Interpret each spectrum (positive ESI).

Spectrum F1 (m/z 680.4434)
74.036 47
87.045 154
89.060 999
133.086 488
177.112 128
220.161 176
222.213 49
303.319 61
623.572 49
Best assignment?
C30H66NO15+; most likely C30H62O15 as [M+NH4]+. No structure assigned. Class: Organooxygen compounds. Observed at 150 s.
Assigned peaks: m/z 177.112 C8H17O4+ | m/z 133.086 C6H13O3+ | m/z 89.060 C4H9O2+ | m/z 87.045 C4H7O2+
Possible structures for C30H62O15 [M+NH4]+ (probability): 0.43 CCOCCOCCOCCOCCOCCOCCOCCOCCOCCOCCOCCOCCOCCOCCO | 0.17 OCCOCCOCCOCCOCCOCCOCCCCOCCOCCOCCOCCOCCOCCOCCO | 0.40 none of these

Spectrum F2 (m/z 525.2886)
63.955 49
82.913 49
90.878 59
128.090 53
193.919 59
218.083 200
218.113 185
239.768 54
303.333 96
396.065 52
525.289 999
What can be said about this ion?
Ion formula C22H46NaO12+; adduct and structure open. This ion alone may not settle the call. Observed at 139 s.

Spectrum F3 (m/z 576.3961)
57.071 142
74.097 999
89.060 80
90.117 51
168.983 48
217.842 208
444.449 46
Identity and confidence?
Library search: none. No formula scored well. Fragments with one fitting formula: 89.060 C4H9O2+, 74.097 C4H12N+. Observed at 134 s.

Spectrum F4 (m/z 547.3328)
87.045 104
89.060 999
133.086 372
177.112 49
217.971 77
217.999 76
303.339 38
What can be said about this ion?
Likely dodecaethylene glycol, OCCOCCOCCOCCOCCOCCOCCOCCOCCOCCOCCOCCO (C24H50O13, [M+H]+). Class: Organooxygen compounds. Observed at 144 s.
Assigned peaks: m/z 177.112 C8H17O4+ (*CCOCCOCCOCCO) | m/z 133.086 C6H13O3+ (*CCOCCOCCO) | m/z 89.060 C4H9O2+ (*CCOCCO) | m/z 87.045 C4H7O2+
Possible structures for C24H50O13 [M+H]+ (probability): 0.83 dodecaethylene glycol, OCCOCCOCCOCCOCCOCCOCCOCCOCCOCCOCCOCCO | 0.17 none of these

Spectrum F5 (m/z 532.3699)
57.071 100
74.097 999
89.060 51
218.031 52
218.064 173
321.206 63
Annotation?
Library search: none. No formula scored well. Fragments with one fitting formula: 89.060 C4H9O2+, 74.097 C4H12N+. Observed at 122 s.

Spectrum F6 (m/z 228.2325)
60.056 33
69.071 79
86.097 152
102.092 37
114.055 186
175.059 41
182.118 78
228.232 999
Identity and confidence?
Ion formula probably C14H30NO+. Observed at 123 s.

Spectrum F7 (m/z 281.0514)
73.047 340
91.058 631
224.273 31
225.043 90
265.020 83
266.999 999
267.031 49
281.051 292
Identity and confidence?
Likely siloxane background ion. Observed at 133 s.

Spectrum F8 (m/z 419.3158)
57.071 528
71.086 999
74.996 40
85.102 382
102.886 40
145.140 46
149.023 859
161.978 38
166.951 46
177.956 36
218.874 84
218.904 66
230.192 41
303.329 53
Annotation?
C26H43O4+; most likely C26H42O4 as [M+H]+. No structure assigned. Class: Benzene and substituted derivatives. Observed at 130 s.
Assigned peaks: m/z 149.023 C8H5O3+ | m/z 85.102 C6H13+ | m/z 71.086 C5H11+ | m/z 57.071 C4H9+
Possible structures for C26H42O4 [M+H]+ (probability): 0.30 Diisononyl phthalate, CC(C)CCCCCCOC(=O)c1ccccc1C(=O)OCCCCCCC(C)C | 0.05 Bis(3,5,5-trimethylhexyl) phthalate, CC(CCOC(=O)c1ccccc1C(=O)OCCC(C)CC(C)(C)C)CC(C)(C)C | 0.03 bis(2,4-dimethylheptyl) benzene-1,2-dicarboxylate, CCCC(C)CC(C)COC(=O)c1ccccc1C(=O)OCC(C)CC(C)CCC | 0.62 none of these

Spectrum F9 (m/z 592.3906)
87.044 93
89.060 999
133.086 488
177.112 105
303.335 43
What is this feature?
C26H58NO13+; most likely C26H54O13 as [M+NH4]+. No structure assigned. Class: Organooxygen compounds. Observed at 137 s.
Assigned peaks: m/z 177.112 C8H17O4+ | m/z 133.086 C6H13O3+ | m/z 89.060 C4H9O2+ | m/z 87.044 C4H7O2+
Possible structures for C26H54O13 [M+NH4]+ (probability): 0.43 CCOCCOCCOCCOCCOCCOCCOCCOCCOCCOCCOCCOCCO | 0.05 OCCOCCOCCOCCOCCOCCCCOCCOCCOCCOCCOCCOCCO | 0.52 none of these

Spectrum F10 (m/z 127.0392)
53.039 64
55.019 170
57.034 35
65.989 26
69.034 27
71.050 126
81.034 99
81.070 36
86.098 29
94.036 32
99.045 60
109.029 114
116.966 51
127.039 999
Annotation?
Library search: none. No formula scored well. Mass differences fit H2O to 109.029, CO to 99.045, CH2O2 to 81.034, C2H2O3 to 53.039. Fragments with one fitting formula: 109.029 C6H5O2+, 99.045 C5H7O2+, 81.034 C5H5O+. Observed at 140 s.

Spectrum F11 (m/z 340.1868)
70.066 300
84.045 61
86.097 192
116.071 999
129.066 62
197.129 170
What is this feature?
[M+H]+ of C16H25N3O5; a weak lead is CCC(C)C(NC(=O)C1CCC(=O)N1)C(=O)N1CCCC1C(=O)O or something close to it. Observed at 127 s.
Assigned peaks: m/z 197.129 C10H17N2O2+ (loss of C6H9NO3) | m/z 129.066 C5H9N2O2+ | m/z 116.071 C5H10NO2+ | m/z 86.097 C5H12N+ | m/z 84.045 C4H6NO+ | m/z 70.066 C4H8N+
Possible structures for C16H25N3O5 [M+H]+ (probability): 0.60 CCC(C)C(NC(=O)C1CCC(=O)N1)C(=O)N1CCCC1C(=O)O | 0.11 CC(C)CC(NC(=O)C1CCC(=O)N1)C(=O)N1CCCC1C(=O)O | 0.29 none of these

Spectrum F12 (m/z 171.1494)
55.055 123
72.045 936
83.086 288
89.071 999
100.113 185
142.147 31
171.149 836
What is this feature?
C9H19N2O+; most likely C9H18N2O as [M+H]+. No structure assigned. Observed at 124 s.
Assigned peaks: m/z 171.149 C9H19N2O+ (precursor) | m/z 100.113 C6H14N+ (loss of C3H5NO) | m/z 89.071 C3H9N2O+ (loss of C6H10) | m/z 83.086 C6H11+ (loss of C3H8N2O) | m/z 72.045 C3H6NO+ (loss of C6H13N) | m/z 55.055 C4H7+ (loss of C5H12N2O)
Possible structures for C9H18N2O [M+H]+ (probability): 0.28 3-Cyclohexyl-1,1-dimethylurea, CN(C)C(=O)NC1CCCCC1 | 0.72 none of these

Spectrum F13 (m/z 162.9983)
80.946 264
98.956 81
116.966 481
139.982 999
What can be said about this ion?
Likely inorganic or metal-containing ion. Observed at 120 s.

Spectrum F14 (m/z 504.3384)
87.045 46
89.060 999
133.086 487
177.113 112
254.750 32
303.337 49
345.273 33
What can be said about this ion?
Tentatively CCOCCOCCOCCOCCOCCOCCOCCOCCOCCOCCO (C22H46O11, [M+NH4]+). Class: Organooxygen compounds. Observed at 126 s.
Assigned peaks: m/z 177.113 C8H17O4+ | m/z 133.086 C6H13O3+ | m/z 89.060 C4H9O2+ | m/z 87.045 C4H7O2+
Possible structures for C22H46O11 [M+NH4]+ (probability): 0.62 CCOCCOCCOCCOCCOCCOCCOCCOCCOCCOCCO | 0.03 OCCOCCOCCOCCOCCCCOCCOCCOCCOCCOCCO | 0.35 none of these

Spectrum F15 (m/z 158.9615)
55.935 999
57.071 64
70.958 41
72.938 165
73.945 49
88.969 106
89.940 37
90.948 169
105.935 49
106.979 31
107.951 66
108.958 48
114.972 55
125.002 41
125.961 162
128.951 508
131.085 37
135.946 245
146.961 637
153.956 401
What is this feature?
Likely inorganic or metal-containing ion. Observed at 141 s.

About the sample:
Organisms in the study include: Botrytis cinerea, Bacillus subtilis
Acquired on: Q Exactive HF
Study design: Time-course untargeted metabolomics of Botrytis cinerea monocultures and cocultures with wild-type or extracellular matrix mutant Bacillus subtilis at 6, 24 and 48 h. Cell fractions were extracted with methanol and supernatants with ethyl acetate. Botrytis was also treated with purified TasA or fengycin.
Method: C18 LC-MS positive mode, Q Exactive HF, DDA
Dataset: Botrytis-Bacillus - Interaction
Keywords: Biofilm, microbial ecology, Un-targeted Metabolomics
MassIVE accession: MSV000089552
